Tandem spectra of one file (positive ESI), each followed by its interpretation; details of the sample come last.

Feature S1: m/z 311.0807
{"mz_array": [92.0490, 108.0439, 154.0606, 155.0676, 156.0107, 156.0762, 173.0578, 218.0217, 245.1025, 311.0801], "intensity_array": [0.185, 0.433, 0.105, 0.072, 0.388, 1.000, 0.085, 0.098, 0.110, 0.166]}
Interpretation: [M+H]+ of C12H14N4O4S, probably Sulfadimethoxine, COc1cc(NS(=O)(=O)c2ccc(N)cc2)nc(OC)n1. Likely class: Benzene and substituted derivatives. Confidence 0.79. RT = 230 s.
Possible structures for C12H14N4O4S [M+H]+ (probability): Sulfadimethoxine, COc1cc(NS(=O)(=O)c2ccc(N)cc2)nc(OC)n1 (79%); sulphamoprine, COc1cc(OC)nc(NS(=O)(=O)c2ccc(N)cc2)n1 (9%); Sulfadoxine, COc1ncnc(NS(=O)(=O)c2ccc(N)cc2)c1OC (5%); none of these (7%)
Annotated peaks: 92.0490: C6H6N+; 108.0439: C6H6NO+; 154.0606: C6H8N3O2+; 156.0107: C6H6NO2S+; 156.0762: C6H10N3O2+; 218.0217: C6H8N3O4S+ loss of C6H7N; 245.1025: C12H13N4O2+ loss of H2O2S; 311.0801: precursor

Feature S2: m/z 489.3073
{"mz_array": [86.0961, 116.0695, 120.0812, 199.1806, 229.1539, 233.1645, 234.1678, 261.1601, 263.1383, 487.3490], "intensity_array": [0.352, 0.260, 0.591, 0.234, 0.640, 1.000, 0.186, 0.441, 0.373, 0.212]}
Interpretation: Likely formula C26H40N4O5 ([M+H]+, ion C26H41N4O5+). This scan alone may not settle the call. Confidence 0.90. RT = 229 s.
Annotated peaks: 86.0961: C5H12N+; 116.0695: C5H10NO2+; 229.1539: C11H21N2O3+; 233.1645: C14H21N2O+; 263.1383: C14H19N2O3+

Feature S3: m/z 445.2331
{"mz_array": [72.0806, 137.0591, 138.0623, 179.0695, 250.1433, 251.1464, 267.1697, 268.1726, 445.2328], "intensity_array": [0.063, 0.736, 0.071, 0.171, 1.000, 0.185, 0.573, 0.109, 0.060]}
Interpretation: [M+H]+ of C24H32N2O6; best candidate, uncertain: JBIR-94, COc1cc(CCC(=O)NCCCCNC(=O)CCc2ccc(O)c(OC)c2)ccc1O. Likely class: Phenols. Confidence 0.69. RT = 222 s.
Possible structures for C24H32N2O6 [M+H]+ (probability): JBIR-94, COc1cc(CCC(=O)NCCCCNC(=O)CCc2ccc(O)c(OC)c2)ccc1O (69%); none of these (31%)
Annotated peaks: 72.0806: C4H10N+; 137.0591: C8H9O2+; 179.0695: C10H11O3+; 250.1433: C14H20NO3+; 267.1697: C14H23N2O3+; 445.2328: precursor

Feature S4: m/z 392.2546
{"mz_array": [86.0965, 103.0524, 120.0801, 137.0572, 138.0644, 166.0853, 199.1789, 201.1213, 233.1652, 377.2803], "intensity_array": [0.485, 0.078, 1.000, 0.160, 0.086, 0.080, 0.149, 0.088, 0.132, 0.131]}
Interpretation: Likely formula C21H33N3O4 ([M+H]+, ion C21H34N3O4+). Confidence 0.76. RT = 218 s.
Possible structures for C21H33N3O4 [M+H]+ (probability): Leu-Phe-Leu, CC(C)CC(N)C(=O)NC(Cc1ccccc1)C(=O)NC(CC(C)C)C(=O)O (15%); Leu-Leu-Phe, CC(C)CC(N)C(=O)NC(CC(C)C)C(=O)NC(Cc1ccccc1)C(=O)O (12%); Ile-Phe-Leu, CCC(C)C(N)C(=O)NC(Cc1ccccc1)C(=O)NC(CC(C)C)C(=O)O (6%); Ile-Phe-Ile, CCC(C)C(N)C(=O)NC(Cc1ccccc1)C(=O)NC(C(=O)O)C(C)CC (6%); Leu-Phe-Ile, CCC(C)C(NC(=O)C(Cc1ccccc1)NC(=O)C(N)CC(C)C)C(=O)O (6%); none of these (55%)
Annotated peaks: 86.0965: C5H12N+; 120.0801: C8H10N+; 137.0572: C6H7N3O+•; 166.0853: C9H12NO2+; 199.1789: C11H23N2O+

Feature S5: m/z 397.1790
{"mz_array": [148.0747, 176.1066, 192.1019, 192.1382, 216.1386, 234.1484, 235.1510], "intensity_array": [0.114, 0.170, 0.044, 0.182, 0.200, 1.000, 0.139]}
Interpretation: Tentative composition C19H29N2O5S+. Confidence 0.56. RT = 216 s.
Annotated peaks: 148.0747: C9H10NO+; 176.1066: C11H14NO+; 192.1019: C11H14NO2+; 192.1382: C12H18NO+; 234.1484: C14H20NO2+

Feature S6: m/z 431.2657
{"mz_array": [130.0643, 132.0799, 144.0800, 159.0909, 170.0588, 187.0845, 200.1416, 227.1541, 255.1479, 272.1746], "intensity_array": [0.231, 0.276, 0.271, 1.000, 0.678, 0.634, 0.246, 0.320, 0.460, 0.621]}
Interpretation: [M+H]+ of C23H34N4O4; a weak lead is CCC(C)C(NC(=O)C(N)Cc1c[nH]c2ccccc12)C(=O)NC(CC(C)C)C(=O)O or something close to it. Confidence 0.52. RT = 235 s.
Possible structures for C23H34N4O4 [M+H]+ (probability): CCC(C)C(NC(=O)C(N)Cc1c[nH]c2ccccc12)C(=O)NC(CC(C)C)C(=O)O (12%); CCC(C)C(NC(=O)C(CC(C)C)NC(=O)C(N)Cc1c[nH]c2ccccc12)C(=O)O (11%); CCC(C)C(NC(=O)C(NC(=O)C(N)Cc1c[nH]c2ccccc12)C(C)CC)C(=O)O (9%); CC(C)CC(NC(=O)C(CC(C)C)NC(=O)C(N)Cc1c[nH]c2ccccc12)C(=O)O (9%); none of these (59%)
Annotated peaks: 130.0643: C9H8N+; 132.0799: C9H10N+; 144.0800: C10H10N+; 159.0909: C10H11N2+; 170.0588: C11H8NO+; 200.1416: C14H18N+; 227.1541: C15H19N2+; 255.1479: C16H19N2O+; 272.1746: C16H22N3O+

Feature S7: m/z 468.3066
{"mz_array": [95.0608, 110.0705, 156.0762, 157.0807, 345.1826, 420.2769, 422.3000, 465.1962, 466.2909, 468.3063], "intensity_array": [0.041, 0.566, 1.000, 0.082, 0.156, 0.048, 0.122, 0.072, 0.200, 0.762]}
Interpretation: Likely formula C24H41N3O6 ([M+H]+, ion C24H42N3O6+). This scan alone may not settle the call. Confidence 0.71. RT = 234 s.
Annotated peaks: 95.0608: C5H7N2+; 110.0705: C5H8N3+; 156.0762: C6H10N3O2+; 422.3000: C23H40N3O4+ loss of CH2O2; 468.3063: precursor

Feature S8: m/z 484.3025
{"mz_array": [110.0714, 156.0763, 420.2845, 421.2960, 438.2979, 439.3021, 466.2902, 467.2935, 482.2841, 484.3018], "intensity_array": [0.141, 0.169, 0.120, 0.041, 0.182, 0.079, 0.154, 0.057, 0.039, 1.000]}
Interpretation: Likely formula C24H41N3O7 ([M+H]+, ion C24H42N3O7+). Likely class: Carboxylic acids and derivatives. This scan alone may not settle the call. Confidence 0.74. RT = 227 s.
Annotated peaks: 110.0714: C5H8N3+; 156.0763: C6H10N3O2+; 420.2845: C23H38N3O4+ loss of CH2O2 + H2O; 466.2902: C24H40N3O6+ loss of H2O; 484.3018: precursor

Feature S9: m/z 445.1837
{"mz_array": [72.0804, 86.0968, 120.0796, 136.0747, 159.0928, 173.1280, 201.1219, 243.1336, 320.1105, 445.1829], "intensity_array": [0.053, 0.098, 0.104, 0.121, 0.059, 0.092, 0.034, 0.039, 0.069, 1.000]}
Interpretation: Fragments with one fitting formula: 120.0796 C8H10N+, 86.0968 C5H12N+, 72.0804 C4H10N+. RT = 214 s

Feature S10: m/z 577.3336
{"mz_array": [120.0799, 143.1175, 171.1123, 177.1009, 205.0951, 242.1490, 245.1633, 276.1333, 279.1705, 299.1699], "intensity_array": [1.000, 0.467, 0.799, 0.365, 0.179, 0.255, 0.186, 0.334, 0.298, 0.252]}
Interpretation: Likely formula C28H44N6O7 ([M+H]+, ion C28H45N6O7+). Confidence 0.84. RT = 219 s.
Annotated peaks: 120.0799: C8H10N+; 143.1175: C7H15N2O+; 171.1123: C8H15N2O2+; 177.1009: C10H13N2O+; 242.1490: C11H20N3O3+; 245.1633: C15H21N2O+; 276.1333: C14H18N3O3+; 279.1705: C15H23N2O3+; 299.1699: C13H23N4O4+

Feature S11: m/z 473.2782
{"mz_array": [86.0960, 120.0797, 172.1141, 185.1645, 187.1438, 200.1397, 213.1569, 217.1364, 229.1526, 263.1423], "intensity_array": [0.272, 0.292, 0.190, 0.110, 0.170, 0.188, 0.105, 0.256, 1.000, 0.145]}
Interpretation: Likely formula C22H40N4O5S ([M+H]+, ion C22H41N4O5S+). Confidence 0.82. RT = 210 s.
Annotated peaks: 86.0960: C5H12N+; 120.0797: C8H10N+; 172.1141: C9H18NS+; 185.1645: C10H21N2O+; 187.1438: C9H19N2O2+; 217.1364: C10H21N2OS+; 229.1526: C11H21N2O3+

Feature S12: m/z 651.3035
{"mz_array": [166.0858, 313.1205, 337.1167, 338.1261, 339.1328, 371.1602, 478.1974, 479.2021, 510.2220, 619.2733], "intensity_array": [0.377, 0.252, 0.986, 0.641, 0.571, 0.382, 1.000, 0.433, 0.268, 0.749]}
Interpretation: Likely formula C34H42N4O9 ([M+H]+, ion C34H43N4O9+). Likely class: Tetrapyrroles and derivatives. Confidence 0.87. RT = 228 s.
Possible structures for C34H42N4O9 [M+H]+ (probability): COC(=O)C1C(=O)c2c([nH]c(CC3NC(=O)C(C)=C3CCO)c2C)C1c1[nH]c(CC2NC(=O)C(CCO)=C2C)c(C)c1CCC(=O)O (in silico) (17%); none of these (83%)
Annotated peaks: 166.0858: C9H12NO2+; 313.1205: C22H17O2+; 337.1167: C19H17N2O4+; 338.1261: C22H16N3O+; 339.1328: C19H19N2O4+; 371.1602: C20H23N2O5+; 510.2220: C27H32N3O7+; 619.2733: C33H39N4O8+ loss of CH4O

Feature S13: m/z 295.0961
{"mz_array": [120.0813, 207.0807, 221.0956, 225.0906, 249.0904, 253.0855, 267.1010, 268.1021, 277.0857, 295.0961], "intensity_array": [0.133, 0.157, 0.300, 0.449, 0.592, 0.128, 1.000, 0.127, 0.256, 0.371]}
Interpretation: Losses from the precursor: CO to 267.1010, C2H2O to 253.0855, CH2O2 to 249.0904, C2H2O3 to 221.0956. RT = 219 s

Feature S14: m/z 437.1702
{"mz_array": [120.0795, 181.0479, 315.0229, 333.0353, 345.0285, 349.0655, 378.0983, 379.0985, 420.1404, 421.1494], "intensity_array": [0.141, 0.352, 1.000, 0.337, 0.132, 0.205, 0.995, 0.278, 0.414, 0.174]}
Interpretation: Losses from the precursor: NH3 to 420.1404. Fragments with one fitting formula: 120.0795 C8H10N+. RT = 225 s

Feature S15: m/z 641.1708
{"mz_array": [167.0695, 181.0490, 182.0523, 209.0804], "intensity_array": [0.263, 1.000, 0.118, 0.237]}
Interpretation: Tentative composition C28H33O17+. Confidence 0.67. RT = 216 s.
Annotated peaks: 167.0695: C9H11O3+; 181.0490: C9H9O4+; 209.0804: C11H13O4+

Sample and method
Source: Mus musculus
MS platform: maXis
Material: feces
Time: day 11
Sex: male
Treatment: Salmonella infection
Health: unhealthy (Salmonella infected)
Extract: 50% methanol
Method: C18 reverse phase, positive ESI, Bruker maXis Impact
Data set: SEED - Mouse Fecal Samples
MassIVE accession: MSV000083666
